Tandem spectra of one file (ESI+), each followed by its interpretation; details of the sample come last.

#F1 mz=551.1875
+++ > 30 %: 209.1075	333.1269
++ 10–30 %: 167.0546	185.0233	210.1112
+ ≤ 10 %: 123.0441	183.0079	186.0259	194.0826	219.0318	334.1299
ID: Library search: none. Ranked ion formulas (unconfirmed): C17H35N4O14S+ 0.23. Retention time: 3.4 min.

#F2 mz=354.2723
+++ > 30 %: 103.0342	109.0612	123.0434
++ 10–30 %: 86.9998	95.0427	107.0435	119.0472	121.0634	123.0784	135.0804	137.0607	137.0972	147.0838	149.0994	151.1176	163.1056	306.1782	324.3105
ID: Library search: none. No formula scored well. By mass alone: 135.0804 C9H11O+. Retention time: 3.4 min.

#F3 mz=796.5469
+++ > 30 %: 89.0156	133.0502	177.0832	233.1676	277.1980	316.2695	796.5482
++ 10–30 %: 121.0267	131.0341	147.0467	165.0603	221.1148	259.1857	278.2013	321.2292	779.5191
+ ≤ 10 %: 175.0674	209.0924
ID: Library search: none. No formula scored well. Neutral losses: NH3 to 779.5191. By mass alone: 131.0341 C5H7O4+. Retention time: 3.5 min.

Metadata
Organism: Pseudo-nitzschia multistriata
Acquired on: impact HD
Extract: methanol; C18 solid phase extraction
Material: culture supernatant (exometabolome)
Dataset: Pseudo-nitzschia multistriata
Accession: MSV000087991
